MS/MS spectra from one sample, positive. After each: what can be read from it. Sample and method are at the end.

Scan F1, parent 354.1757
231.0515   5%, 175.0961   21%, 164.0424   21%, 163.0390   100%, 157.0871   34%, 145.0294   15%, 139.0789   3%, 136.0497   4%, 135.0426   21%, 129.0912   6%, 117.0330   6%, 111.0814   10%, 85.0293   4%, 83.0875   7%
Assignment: Small ions: 129.0912 C7H13O2+, 111.0814 C7H11O+. RT 2.9 min.

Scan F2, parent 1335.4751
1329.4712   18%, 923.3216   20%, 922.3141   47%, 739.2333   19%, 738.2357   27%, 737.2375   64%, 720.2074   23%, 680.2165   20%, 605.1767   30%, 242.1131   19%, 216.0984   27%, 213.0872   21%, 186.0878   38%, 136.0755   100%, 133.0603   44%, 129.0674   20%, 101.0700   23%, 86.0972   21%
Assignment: Small ions: 86.0972 C5H12N+. RT 3.4 min.

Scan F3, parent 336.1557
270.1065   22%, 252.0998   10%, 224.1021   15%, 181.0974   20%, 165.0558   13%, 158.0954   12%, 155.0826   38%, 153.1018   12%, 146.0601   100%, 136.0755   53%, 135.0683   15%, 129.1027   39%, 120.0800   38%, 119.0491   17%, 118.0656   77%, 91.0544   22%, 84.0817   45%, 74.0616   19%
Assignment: Candidate ion formulas, none certain: C16H22N3O5+ 0.52. The first would be C16H21N3O5 as [M+H]+. Under C16H22N3O5+: peaks explained: 224.1021 C10H14N3O3+, 181.0974 C9H13N2O2+, 153.1018 C8H13N2O+, 146.0601 C9H8NO+, 136.0755 C8H10NO+, 129.1027 C6H13N2O+, 120.0800 C8H10N+, 119.0491 C8H7O+, 118.0656 C8H8N+, 91.0544 C7H7+, 84.0817 C5H10N+. RT 3.2 min.

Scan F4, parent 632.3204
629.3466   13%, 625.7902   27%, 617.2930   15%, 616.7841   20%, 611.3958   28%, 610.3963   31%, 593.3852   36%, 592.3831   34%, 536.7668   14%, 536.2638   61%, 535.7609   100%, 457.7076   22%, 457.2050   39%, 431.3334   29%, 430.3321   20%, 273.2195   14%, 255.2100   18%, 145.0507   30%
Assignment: Unknown. RT 3.8 min.

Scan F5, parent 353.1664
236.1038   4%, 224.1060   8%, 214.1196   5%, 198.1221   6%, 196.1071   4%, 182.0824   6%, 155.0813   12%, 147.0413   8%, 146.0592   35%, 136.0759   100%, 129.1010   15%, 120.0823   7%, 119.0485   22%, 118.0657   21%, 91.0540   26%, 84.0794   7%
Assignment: Small ions: 136.0759 C8H10NO+, 118.0657 C8H8N+, 91.0540 C7H7+. RT 3.4 min.

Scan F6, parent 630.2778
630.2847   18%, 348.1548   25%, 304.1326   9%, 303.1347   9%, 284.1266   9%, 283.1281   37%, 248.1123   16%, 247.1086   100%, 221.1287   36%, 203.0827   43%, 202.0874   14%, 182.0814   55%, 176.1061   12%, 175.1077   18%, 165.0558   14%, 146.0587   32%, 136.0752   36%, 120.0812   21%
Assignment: Best ion formula, uncertain: C30H40N5O10+. RT 3.6 min.
Peak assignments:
630.2847 C30H40N5O10+ precursor
348.1548 C17H22N3O5+
304.1326 C20H18NO2+
303.1347 C16H19N2O4+
283.1281 C13H19N2O5+
247.1086 C13H15N2O3+
221.1287 C12H17N2O2+
203.0827 C11H11N2O2+
202.0874 C12H12NO2+
182.0814 C9H12NO3+
176.1061 C9H12N4+•
175.1077 C7H15N2O3+
146.0587 C7H6N4+•
136.0752 C8H10NO+
120.0812 C8H10N+

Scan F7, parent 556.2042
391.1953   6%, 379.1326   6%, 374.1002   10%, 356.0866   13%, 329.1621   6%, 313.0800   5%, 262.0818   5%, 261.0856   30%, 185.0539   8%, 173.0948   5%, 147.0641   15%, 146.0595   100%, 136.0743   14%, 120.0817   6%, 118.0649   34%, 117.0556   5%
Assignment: Small ions: 120.0817 C8H10N+, 118.0649 C8H8N+, 117.0556 C5H9O3+. RT 3.4 min.

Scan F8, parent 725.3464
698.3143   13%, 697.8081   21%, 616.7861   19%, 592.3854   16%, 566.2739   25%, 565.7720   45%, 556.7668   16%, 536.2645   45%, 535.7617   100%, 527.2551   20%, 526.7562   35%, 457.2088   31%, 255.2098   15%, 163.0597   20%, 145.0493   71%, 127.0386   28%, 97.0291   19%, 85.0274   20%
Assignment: Small ions: 97.0291 C5H5O2+. RT 4.0 min.

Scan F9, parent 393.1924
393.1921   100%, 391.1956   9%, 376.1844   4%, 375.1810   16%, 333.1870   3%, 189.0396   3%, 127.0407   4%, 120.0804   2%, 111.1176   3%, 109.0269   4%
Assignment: Mass differences fit H2O to 375.1810. Small ions: 120.0804 C8H10N+, 111.1176 C8H15+. RT 3.7 min.

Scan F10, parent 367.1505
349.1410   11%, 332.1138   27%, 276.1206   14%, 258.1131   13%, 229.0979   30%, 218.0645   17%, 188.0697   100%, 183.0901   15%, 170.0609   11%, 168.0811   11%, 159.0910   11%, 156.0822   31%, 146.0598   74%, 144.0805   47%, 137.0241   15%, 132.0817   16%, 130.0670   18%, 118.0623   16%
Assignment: Likely 1-beta-D-Glucopyranosyl-L-tryptophan, NC(Cc1cn(C2OC(CO)C(O)C(O)C2O)c2ccccc12)C(=O)O (C17H22N2O7, [M+H]+). RT 0.8 min.
Peak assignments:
349.1410 C17H21N2O6+ (H2O lost)
332.1138 C17H18NO6+ (H2O + NH3 lost)
258.1131 C15H16NO3+
229.0979 C13H13N2O2+
183.0901 C9H13NO3+•
170.0609 C11H8NO+
168.0811 C12H10N+
159.0910 C10H11N2+ tryptophan immonium
146.0598 C9H8NO+
144.0805 C10H10N+
137.0241 C7H5O3+
132.0817 C9H10N+
Candidates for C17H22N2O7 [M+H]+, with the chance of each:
1-beta-D-Glucopyranosyl-L-tryptophan, NC(Cc1cn(C2OC(CO)C(O)C(O)C2O)c2ccccc12)C(=O)O: 71%
Tryptophan 2-C-mannoside, NC(Cc1c(C2OC(CO)C(O)C(O)C2O)[nH]c2ccccc12)C(=O)O: 9%
something else: 20%

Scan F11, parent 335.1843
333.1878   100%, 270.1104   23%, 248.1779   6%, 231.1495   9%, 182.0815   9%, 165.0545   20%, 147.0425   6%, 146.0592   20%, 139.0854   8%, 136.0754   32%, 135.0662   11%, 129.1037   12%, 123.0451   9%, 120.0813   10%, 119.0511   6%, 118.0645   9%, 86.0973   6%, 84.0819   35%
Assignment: Small ions: 120.0813 C8H10N+, 118.0645 C8H8N+, 86.0973 C5H12N+. RT 3.5 min.

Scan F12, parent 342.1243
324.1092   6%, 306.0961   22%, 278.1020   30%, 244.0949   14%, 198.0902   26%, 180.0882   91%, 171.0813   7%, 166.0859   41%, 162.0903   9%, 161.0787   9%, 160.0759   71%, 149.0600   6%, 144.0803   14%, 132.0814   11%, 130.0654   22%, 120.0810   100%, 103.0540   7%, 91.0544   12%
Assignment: Small ions: 144.0803 C10H10N+, 132.0814 C9H10N+, 130.0654 C9H8N+, 120.0810 C8H10N+, 103.0540 C8H7+, 91.0544 C7H7+. RT 0.4 min.

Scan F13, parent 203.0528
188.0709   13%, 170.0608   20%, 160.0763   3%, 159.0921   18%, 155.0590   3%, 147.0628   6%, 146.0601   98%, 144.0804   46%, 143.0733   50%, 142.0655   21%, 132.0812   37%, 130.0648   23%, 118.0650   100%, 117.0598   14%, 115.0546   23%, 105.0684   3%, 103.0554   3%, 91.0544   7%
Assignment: Small ions: 142.0655 C10H8N+, 130.0648 C9H8N+, 115.0546 C9H7+, 91.0544 C7H7+. RT 0.8 min.

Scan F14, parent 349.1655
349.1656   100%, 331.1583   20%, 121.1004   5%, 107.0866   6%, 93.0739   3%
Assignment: Best ion formula, uncertain: C19H25O6+. RT 3.5 min.

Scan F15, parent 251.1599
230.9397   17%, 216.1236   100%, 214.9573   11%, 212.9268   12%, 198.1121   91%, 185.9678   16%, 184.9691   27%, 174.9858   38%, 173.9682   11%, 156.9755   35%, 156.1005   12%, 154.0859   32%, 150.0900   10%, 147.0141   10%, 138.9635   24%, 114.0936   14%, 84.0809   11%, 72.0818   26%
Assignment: C10H23N2O5+; most likely C10H22N2O5 as [M+H]+. No structure assigned. This scan alone may not settle the call. RT 0.2 min.
Peak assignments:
216.1236 C10H18NO4+ (H2O + NH3 lost)
198.1121 C10H16NO3+ (2 H2O + NH3 lost)
154.0859 C8H12NO2+ (C2H11NO3 lost)
84.0809 C5H10N+
72.0818 C4H10N+
Candidates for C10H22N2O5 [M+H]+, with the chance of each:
NCCCCNCC(=O)C(O)C(O)C(O)CO (in silico): 8%
NCCCCNCC1(O)OCC(O)C(O)C1O (in silico): 5%
NCCCCNC(C=O)C(O)C(O)C(O)CO (in silico): 3%
something else: 84%

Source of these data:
Source given for the study: food metagenome
Mass spectrometer: maXis
Extract: ethanol
Method: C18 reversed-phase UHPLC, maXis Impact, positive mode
Material: tomato
Title: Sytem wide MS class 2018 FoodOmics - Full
